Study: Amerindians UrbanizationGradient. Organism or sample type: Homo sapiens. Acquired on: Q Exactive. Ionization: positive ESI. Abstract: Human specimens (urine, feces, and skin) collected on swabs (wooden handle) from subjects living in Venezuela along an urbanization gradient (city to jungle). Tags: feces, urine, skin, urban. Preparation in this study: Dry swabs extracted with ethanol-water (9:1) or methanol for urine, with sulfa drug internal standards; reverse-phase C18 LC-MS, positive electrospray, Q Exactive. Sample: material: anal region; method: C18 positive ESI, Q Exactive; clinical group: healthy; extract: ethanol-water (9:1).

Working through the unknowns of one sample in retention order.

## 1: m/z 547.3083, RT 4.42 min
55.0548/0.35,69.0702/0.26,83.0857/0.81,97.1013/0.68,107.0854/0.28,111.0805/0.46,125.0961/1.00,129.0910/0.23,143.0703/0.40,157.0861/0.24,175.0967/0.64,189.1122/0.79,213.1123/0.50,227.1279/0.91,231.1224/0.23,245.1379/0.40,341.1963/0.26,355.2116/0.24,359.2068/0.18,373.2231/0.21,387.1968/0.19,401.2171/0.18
Tentative composition C27H47O11+.
Peaks:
55.0548 = C4H7+
69.0702 = C5H9+
83.0857 = C6H11+
97.1013 = C7H13+
107.0854 = C8H11+
111.0805 = C7H11O+
125.0961 = C8H13O+
129.0910 = C7H13O2+
143.0703 = C7H11O3+
157.0861 = C8H13O3+
175.0967 = C8H15O4+
189.1122 = C9H17O4+
213.1123 = C11H17O4+
227.1279 = C12H19O4+
231.1224 = C11H19O5+
245.1379 = C12H21O5+
341.1963 = C18H29O6+
355.2116 = C19H31O6+ (loss of C8H16O5)
359.2068 = C18H31O7+ (loss of C9H16O4)
373.2231 = C19H33O7+ (loss of C8H14O4)
401.2171 = C20H33O8+ (loss of C7H14O3)

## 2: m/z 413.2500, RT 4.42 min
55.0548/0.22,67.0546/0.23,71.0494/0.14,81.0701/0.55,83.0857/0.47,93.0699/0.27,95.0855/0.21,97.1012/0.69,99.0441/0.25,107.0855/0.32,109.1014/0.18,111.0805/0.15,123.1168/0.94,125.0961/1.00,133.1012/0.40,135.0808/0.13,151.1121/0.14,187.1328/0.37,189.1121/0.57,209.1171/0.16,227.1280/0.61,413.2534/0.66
Tentative composition C22H37O7+.
Peaks:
55.0548 = C4H7+
67.0546 = C5H7+
71.0494 = C4H7O+
81.0701 = C6H9+
83.0857 = C6H11+
93.0699 = C7H9+
95.0855 = C7H11+
97.1012 = C7H13+
99.0441 = C5H7O2+
107.0855 = C8H11+
109.1014 = C8H13+
111.0805 = C7H11O+
123.1168 = C9H15+
125.0961 = C8H13O+
133.1012 = C10H13+
135.0808 = C9H11O+
151.1121 = C10H15O+
187.1328 = C10H19O3+
189.1121 = C9H17O4+
209.1171 = C12H17O3+
227.1280 = C12H19O4+ (loss of C10H18O3)
413.2534 = precursor

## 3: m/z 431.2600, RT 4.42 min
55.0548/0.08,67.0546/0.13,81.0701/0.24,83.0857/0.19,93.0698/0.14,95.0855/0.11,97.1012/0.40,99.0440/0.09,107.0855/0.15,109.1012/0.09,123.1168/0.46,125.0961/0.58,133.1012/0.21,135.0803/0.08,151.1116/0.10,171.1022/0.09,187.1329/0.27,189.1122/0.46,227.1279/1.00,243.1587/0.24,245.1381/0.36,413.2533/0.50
Small ions: 171.1022 C9H15O3+, 133.1012 C10H13+, 123.1168 C9H15+, 109.1012 C8H13+, 107.0855 C8H11+, 97.1012 C7H13+, 95.0855 C7H11+, 93.0698 C7H9+, 83.0857 C6H11+, 81.0701 C6H9+, 67.0546 C5H7+, 55.0548 C4H7+.

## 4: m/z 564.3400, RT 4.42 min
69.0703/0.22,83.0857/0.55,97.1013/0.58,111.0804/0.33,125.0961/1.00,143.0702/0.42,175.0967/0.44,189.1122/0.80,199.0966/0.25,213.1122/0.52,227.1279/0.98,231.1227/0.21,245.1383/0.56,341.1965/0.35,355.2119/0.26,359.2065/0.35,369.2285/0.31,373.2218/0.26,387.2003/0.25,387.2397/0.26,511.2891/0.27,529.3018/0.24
Tentative composition C27H50NO11+.
Peaks:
69.0703 = C5H9+
83.0857 = C6H11+
97.1013 = C7H13+
111.0804 = C7H11O+
125.0961 = C8H13O+
143.0702 = C7H11O3+
175.0967 = C8H15O4+
189.1122 = C9H17O4+
199.0966 = C10H15O4+
213.1122 = C11H17O4+
227.1279 = C12H19O4+
231.1227 = C11H19O5+
245.1383 = C12H21O5+
341.1965 = C18H29O6+
355.2119 = C19H31O6+
359.2065 = C18H31O7+
369.2285 = C20H33O6+ (loss of C7H17NO5)
373.2218 = C19H33O7+ (loss of C8H17NO4)
387.2003 = C19H31O8+ (loss of C8H19NO3)
387.2397 = C20H35O7+ (loss of C7H15NO4)
511.2891 = C27H43O9+ (loss of 2 H2O + NH3)
529.3018 = C27H45O10+ (loss of H2O + NH3)

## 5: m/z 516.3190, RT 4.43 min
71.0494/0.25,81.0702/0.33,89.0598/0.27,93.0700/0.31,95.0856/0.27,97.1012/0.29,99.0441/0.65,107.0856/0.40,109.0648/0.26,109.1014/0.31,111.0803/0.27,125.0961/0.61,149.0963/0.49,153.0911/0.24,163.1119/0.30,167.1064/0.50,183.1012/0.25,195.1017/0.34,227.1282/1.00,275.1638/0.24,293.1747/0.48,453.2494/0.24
Tentative composition C26H46NO9+.
Peaks:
71.0494 = C4H7O+
81.0702 = C6H9+
89.0598 = C4H9O2+
93.0700 = C7H9+
95.0856 = C7H11+
97.1012 = C7H13+
99.0441 = C5H7O2+
107.0856 = C8H11+
109.0648 = C7H9O+
109.1014 = C8H13+
111.0803 = C7H11O+
125.0961 = C8H13O+
149.0963 = C10H13O+
153.0911 = C9H13O2+
163.1119 = C11H15O+
167.1064 = C10H15O2+
183.1012 = C10H15O3+
195.1017 = C11H15O3+
227.1282 = C12H19O4+
275.1638 = C17H23O3+
293.1747 = C17H25O4+
453.2494 = C24H37O8+ (loss of C2H9NO)
Chance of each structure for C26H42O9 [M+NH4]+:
Pseudomonic acid D, CC(=CC(=O)OCCCCC=CCCC(=O)O)CC1OCC(CC2OC2C(C)C(C)O)C(O)C1O (43%)
not listed (57%)

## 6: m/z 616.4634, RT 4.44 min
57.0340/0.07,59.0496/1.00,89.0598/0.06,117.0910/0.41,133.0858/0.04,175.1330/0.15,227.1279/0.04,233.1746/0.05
[M+NH4]+ of C30H62O11, probably PPG (10), CC(O)COC(C)COC(C)COC(C)COC(C)COC(C)COC(C)COC(C)COC(C)COC(C)CO.
Peaks:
57.0340 = C3H5O+
59.0496 = C3H7O+
89.0598 = C4H9O2+ (piece *COC(C)CO)
117.0910 = C6H13O2+
133.0858 = C6H13O3+
175.1330 = C9H19O3+
227.1279 = C12H19O4+
233.1746 = C12H25O4+
Chance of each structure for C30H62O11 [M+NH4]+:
PPG (10), CC(O)COC(C)COC(C)COC(C)COC(C)COC(C)COC(C)COC(C)COC(C)COC(C)CO (80%)
CC(O)COC(C)COC(C)COC(C)COC(C)COCC(C)OCC(C)OCC(C)OCC(C)OCC(C)O (6%)
not listed (14%)

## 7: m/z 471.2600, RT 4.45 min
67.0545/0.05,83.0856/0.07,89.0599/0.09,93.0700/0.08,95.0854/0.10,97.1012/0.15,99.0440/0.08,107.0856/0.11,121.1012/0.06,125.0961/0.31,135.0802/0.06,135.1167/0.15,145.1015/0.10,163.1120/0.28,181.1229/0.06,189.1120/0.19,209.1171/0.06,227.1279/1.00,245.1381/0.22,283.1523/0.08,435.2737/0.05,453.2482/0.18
Ion C24H39O9+, likely [M+H]+ of C24H38O9; structure open.
Peaks:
67.0545 = C5H7+
83.0856 = C6H11+
89.0599 = C4H9O2+
93.0700 = C7H9+
95.0854 = C7H11+
97.1012 = C7H13+
99.0440 = C5H7O2+
107.0856 = C8H11+
121.1012 = C9H13+
125.0961 = C8H13O+
135.0802 = C9H11O+
135.1167 = C10H15+
145.1015 = C11H13+
163.1120 = C11H15O+
181.1229 = C11H17O2+
189.1120 = C9H17O4+
209.1171 = C12H17O3+
227.1279 = C12H19O4+
245.1381 = C12H21O5+
453.2482 = C24H37O8+ (loss of H2O)

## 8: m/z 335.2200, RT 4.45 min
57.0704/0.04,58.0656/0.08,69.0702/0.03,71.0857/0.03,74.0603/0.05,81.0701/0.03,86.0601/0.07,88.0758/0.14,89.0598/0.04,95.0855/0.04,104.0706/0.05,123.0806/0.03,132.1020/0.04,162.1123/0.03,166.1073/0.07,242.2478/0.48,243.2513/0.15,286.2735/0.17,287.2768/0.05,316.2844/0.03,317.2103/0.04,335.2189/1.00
Ion C18H32NaO4+, likely [M+Na]+ of C18H32O4; structure open.

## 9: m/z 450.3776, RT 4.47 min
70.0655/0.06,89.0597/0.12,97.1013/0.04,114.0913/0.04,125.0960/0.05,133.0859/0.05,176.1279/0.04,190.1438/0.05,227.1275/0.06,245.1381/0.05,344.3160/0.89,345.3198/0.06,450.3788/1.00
Tentative composition C24H52NO6+.
Peaks:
70.0655 = C4H8N+
97.1013 = C7H13+
114.0913 = C6H12NO+
125.0960 = C8H13O+
176.1279 = C8H18NO3+
190.1438 = C9H20NO3+
227.1275 = C12H19O4+
245.1381 = C12H21O5+
344.3160 = C20H42NO3+ (loss of C4H10O3)
450.3788 = precursor
Chance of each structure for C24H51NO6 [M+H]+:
CCCCCCCCCCCCN(CCOCCOCCO)CCOCCOCCO (44%)
not listed (56%)

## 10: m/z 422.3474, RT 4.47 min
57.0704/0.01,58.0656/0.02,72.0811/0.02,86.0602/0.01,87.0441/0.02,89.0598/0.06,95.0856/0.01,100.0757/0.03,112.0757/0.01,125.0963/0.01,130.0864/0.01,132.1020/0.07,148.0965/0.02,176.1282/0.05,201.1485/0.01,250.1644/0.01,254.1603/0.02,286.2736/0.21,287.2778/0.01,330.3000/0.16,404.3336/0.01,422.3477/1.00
Ion C22H48NO6+, likely [M]+ of C22H48NO6; structure open.
Peaks:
57.0704 = C4H9+
58.0656 = C3H8N+
72.0811 = C4H10N+
86.0602 = C4H8NO+
87.0441 = C4H7O2+
95.0856 = C7H11+
100.0757 = C5H10NO+
112.0757 = C6H10NO+
125.0963 = C8H13O+
130.0864 = C6H12NO2+
132.1020 = C6H14NO2+
148.0965 = C6H14NO3+
176.1282 = C8H18NO3+
201.1485 = C11H21O3+
250.1644 = C11H24NO5+ (loss of C11H24O)
254.1603 = C10H24NO6+ (loss of C12H24)
286.2736 = C17H36NO2+ (loss of C5H12O4)
330.3000 = C19H40NO3+ (loss of C3H8O3)
422.3477 = precursor
Chance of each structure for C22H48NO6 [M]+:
CCCCCCCCCCCC[N+](CCOCCO)(CC(O)CO)CC(O)CO (in silico) (11%)
not listed (89%)

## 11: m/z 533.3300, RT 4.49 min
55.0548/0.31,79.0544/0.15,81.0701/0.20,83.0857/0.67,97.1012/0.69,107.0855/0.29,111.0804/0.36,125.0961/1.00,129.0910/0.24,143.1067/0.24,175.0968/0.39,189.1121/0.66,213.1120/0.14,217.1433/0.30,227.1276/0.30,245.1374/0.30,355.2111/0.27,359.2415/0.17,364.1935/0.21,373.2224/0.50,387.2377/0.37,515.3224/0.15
Tentative composition C27H49O10+.
Peaks:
55.0548 = C4H7+
79.0544 = C6H7+
81.0701 = C6H9+
83.0857 = C6H11+
97.1012 = C7H13+
107.0855 = C8H11+
111.0804 = C7H11O+
125.0961 = C8H13O+
129.0910 = C7H13O2+
143.1067 = C8H15O2+
175.0968 = C8H15O4+
189.1121 = C9H17O4+
213.1120 = C11H17O4+
217.1433 = C11H21O4+
227.1276 = C12H19O4+
245.1374 = C12H21O5+
355.2111 = C19H31O6+ (loss of C8H18O4)
359.2415 = C19H35O6+ (loss of C8H14O4)
373.2224 = C19H33O7+ (loss of C8H16O3)
387.2377 = C20H35O7+ (loss of C7H14O3)
515.3224 = C27H47O9+ (loss of H2O)

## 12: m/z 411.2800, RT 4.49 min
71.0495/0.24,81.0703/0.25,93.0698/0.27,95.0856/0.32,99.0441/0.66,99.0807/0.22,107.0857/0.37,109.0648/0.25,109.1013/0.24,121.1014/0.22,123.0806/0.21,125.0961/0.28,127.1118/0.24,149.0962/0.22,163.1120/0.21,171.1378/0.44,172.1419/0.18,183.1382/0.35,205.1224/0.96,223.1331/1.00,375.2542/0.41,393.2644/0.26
Small ions: 163.1120 C11H15O+, 121.1014 C9H13+, 109.1013 C8H13+, 107.0857 C8H11+, 99.0807 C6H11O+, 95.0856 C7H11+, 93.0698 C7H9+, 81.0703 C6H9+, 71.0495 C4H7O+.

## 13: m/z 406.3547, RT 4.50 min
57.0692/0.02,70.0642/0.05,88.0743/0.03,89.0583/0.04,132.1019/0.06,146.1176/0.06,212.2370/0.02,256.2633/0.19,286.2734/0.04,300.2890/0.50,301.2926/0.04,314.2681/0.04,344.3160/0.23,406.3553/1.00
Ion C22H48NO5+, likely [M+H]+ of C22H47NO5; structure open.
Peaks:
57.0692 = C4H9+
70.0642 = C4H8N+
132.1019 = C6H14NO2+
146.1176 = C7H16NO2+
212.2370 = C14H30N+ (loss of C8H18O5)
256.2633 = C16H34NO+ (loss of C6H14O4)
286.2734 = C17H36NO2+ (loss of C5H12O3)
300.2890 = C18H38NO2+ (loss of C4H10O3)
344.3160 = C20H42NO3+ (loss of C2H6O2)
406.3553 = precursor
Chance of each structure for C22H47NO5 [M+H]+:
CCCCCCCCCCCCN(CCOCCO)CCOCCOCCO (48%)
not listed (52%)

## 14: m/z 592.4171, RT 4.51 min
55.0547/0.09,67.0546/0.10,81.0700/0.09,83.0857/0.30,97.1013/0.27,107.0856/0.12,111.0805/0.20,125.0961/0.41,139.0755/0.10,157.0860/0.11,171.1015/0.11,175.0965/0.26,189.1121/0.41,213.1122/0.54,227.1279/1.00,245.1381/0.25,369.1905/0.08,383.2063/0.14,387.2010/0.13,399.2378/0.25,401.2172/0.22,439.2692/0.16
Small ions: 107.0856 C8H11+, 97.1013 C7H13+, 83.0857 C6H11+, 81.0700 C6H9+, 67.0546 C5H7+, 55.0547 C4H7+. Ranked ion formulas (unconfirmed): C34H58NO7+ 0.25; C32H59NNaO7+ 0.09.

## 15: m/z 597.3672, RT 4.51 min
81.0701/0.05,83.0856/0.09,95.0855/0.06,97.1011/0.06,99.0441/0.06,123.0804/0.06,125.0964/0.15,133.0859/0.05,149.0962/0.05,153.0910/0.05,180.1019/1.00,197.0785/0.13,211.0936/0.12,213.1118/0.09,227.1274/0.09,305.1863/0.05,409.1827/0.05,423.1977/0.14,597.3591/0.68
Small ions: 125.0964 C8H13O+, 97.1011 C7H13+, 95.0855 C7H11+, 83.0856 C6H11+, 81.0701 C6H9+.

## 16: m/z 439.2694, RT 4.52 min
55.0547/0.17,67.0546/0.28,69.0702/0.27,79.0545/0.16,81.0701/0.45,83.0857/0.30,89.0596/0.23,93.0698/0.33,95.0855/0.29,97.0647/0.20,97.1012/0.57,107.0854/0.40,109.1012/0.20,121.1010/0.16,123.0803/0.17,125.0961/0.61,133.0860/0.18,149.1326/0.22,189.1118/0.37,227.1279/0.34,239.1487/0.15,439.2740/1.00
Ranked ion formulas (unconfirmed): C24H39O7+ 0.74. If right, neutral C24H38O7, [M+H]+. Assuming C24H39O7+: fragments: 239.1487 C10H23O6+, 227.1279 C12H19O4+, 189.1118 C9H17O4+, 149.1326 C11H17+, 125.0961 C8H13O+, 121.1010 C9H13+, 109.1012 C8H13+, 107.0854 C8H11+, 97.1012 C7H13+, 97.0647 C6H9O+, 95.0855 C7H11+, 93.0698 C7H9+, 83.0857 C6H11+, 81.0701 C6H9+, 79.0545 C6H7+, 69.0702 C5H9+, 67.0546 C5H7+, 55.0547 C4H7+.

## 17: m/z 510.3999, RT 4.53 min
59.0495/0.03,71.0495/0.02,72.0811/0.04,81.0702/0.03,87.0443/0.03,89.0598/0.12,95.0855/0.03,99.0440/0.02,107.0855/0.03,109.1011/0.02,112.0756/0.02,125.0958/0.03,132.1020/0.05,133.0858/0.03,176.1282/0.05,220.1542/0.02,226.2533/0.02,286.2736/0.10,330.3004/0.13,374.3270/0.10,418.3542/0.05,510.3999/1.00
Ranked ion formulas (unconfirmed): C26H56NO8+ 0.82. If right, neutral C26H55NO8, [M+H]+. Assuming C26H56NO8+: main product ions: 418.3542 C23H48NO5+, 374.3270 C21H44NO4+, 330.3004 C19H40NO3+, 286.2736 C17H36NO2+, 226.2533 C15H32N+, 220.1542 C10H22NO4+, 176.1282 C8H18NO3+, 133.0858 C6H13O3+, 132.1020 C6H14NO2+, 125.0958 C8H13O+, 112.0756 C6H10NO+, 109.1011 C8H13+, 107.0855 C8H11+, 99.0440 C5H7O2+, 95.0855 C7H11+, 89.0598 C4H9O2+, 87.0443 C4H7O2+, 81.0702 C6H9+, 72.0811 C4H10N+, 71.0495 C4H7O+, 59.0495 C3H7O+.

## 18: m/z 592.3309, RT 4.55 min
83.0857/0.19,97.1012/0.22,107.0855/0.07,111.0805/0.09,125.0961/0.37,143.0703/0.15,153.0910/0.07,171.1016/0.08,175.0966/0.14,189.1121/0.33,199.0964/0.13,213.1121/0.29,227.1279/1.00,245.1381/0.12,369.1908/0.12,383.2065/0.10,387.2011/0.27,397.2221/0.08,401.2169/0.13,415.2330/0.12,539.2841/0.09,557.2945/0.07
Tentative composition C28H50NO12+.
Peaks:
83.0857 = C6H11+
97.1012 = C7H13+
107.0855 = C8H11+
111.0805 = C7H11O+
125.0961 = C8H13O+
143.0703 = C7H11O3+
153.0910 = C9H13O2+
171.1016 = C9H15O3+
175.0966 = C8H15O4+
189.1121 = C9H17O4+
199.0964 = C10H15O4+
213.1121 = C11H17O4+
227.1279 = C12H19O4+
245.1381 = C12H21O5+
369.1908 = C19H29O7+
383.2065 = C20H31O7+
387.2011 = C19H31O8+
397.2221 = C21H33O7+ (loss of C7H17NO5)
401.2169 = C20H33O8+ (loss of C8H17NO4)
415.2330 = C21H35O8+ (loss of C7H15NO4)
539.2841 = C28H43O10+ (loss of 2 H2O + NH3)
557.2945 = C28H45O11+ (loss of H2O + NH3)

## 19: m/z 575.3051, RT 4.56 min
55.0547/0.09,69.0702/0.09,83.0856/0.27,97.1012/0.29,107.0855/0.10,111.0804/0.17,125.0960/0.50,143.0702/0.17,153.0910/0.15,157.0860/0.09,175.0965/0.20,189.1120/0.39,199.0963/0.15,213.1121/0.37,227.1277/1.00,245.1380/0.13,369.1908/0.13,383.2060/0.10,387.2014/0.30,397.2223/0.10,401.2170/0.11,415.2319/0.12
Tentative composition C28H47O12+.
Peaks:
55.0547 = C4H7+
69.0702 = C5H9+
83.0856 = C6H11+
97.1012 = C7H13+
107.0855 = C8H11+
111.0804 = C7H11O+
125.0960 = C8H13O+
143.0702 = C7H11O3+
153.0910 = C9H13O2+
157.0860 = C8H13O3+
175.0965 = C8H15O4+
189.1120 = C9H17O4+
199.0963 = C10H15O4+
213.1121 = C11H17O4+
227.1277 = C12H19O4+
245.1380 = C12H21O5+
369.1908 = C19H29O7+
383.2060 = C20H31O7+ (loss of C8H16O5)
387.2014 = C19H31O8+ (loss of C9H16O4)
397.2223 = C21H33O7+ (loss of C7H14O5)
401.2170 = C20H33O8+ (loss of C8H14O4)
415.2319 = C21H35O8+ (loss of C7H12O4)

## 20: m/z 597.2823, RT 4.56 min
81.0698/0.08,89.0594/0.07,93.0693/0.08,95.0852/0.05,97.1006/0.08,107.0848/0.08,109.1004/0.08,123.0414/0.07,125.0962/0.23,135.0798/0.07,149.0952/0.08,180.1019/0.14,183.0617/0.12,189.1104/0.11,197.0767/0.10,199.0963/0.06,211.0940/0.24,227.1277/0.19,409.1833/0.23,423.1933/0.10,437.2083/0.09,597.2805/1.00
Small ions: 109.1004 C8H13+, 107.0848 C8H11+, 97.1006 C7H13+, 95.0852 C7H11+, 93.0693 C7H9+, 89.0594 C4H9O2+, 81.0698 C6H9+. Often a marker: 89.0594 (polyethylene glycol unit); isomers are possible.

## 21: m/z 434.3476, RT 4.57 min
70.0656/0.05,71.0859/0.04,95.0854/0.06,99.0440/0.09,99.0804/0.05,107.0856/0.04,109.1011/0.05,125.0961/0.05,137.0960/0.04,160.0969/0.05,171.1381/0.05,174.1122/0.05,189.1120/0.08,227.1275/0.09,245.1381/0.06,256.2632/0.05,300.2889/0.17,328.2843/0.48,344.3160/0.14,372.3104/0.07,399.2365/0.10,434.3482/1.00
Tentative composition C23H48NO6+. The call may need more than this one scan.
Peaks:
71.0859 = C5H11+
95.0854 = C7H11+
99.0440 = C5H7O2+
99.0804 = C6H11O+
107.0856 = C8H11+
109.1011 = C8H13+
125.0961 = C8H13O+
137.0960 = C9H13O+
160.0969 = C7H14NO3+
171.1381 = C10H19O2+
174.1122 = C8H16NO3+
189.1120 = C9H17O4+
227.1275 = C12H19O4+
256.2632 = C16H34NO+ (loss of C7H14O5)
300.2889 = C18H38NO2+ (loss of C5H10O4)
328.2843 = C19H38NO3+ (loss of C4H10O3)
344.3160 = C20H42NO3+ (loss of C3H6O3)
372.3104 = C21H42NO4+ (loss of C2H6O2)
434.3482 = precursor

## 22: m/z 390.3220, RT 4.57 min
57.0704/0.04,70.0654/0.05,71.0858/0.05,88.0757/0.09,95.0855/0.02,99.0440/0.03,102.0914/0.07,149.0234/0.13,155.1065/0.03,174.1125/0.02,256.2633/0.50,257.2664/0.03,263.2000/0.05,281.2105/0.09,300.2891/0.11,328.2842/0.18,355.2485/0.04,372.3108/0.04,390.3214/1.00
Tentative composition C21H44NO5+.
Peaks:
57.0704 = C4H9+
70.0654 = C4H8N+
71.0858 = C5H11+
88.0757 = C4H10NO+
95.0855 = C7H11+
99.0440 = C5H7O2+
102.0914 = C5H12NO+
155.1065 = C9H15O2+
174.1125 = C8H16NO3+
256.2633 = C16H34NO+ (loss of C5H10O4)
300.2891 = C18H38NO2+ (loss of C3H6O3)
328.2842 = C19H38NO3+ (loss of C2H6O2)
372.3108 = C21H42NO4+ (loss of H2O)
390.3214 = precursor
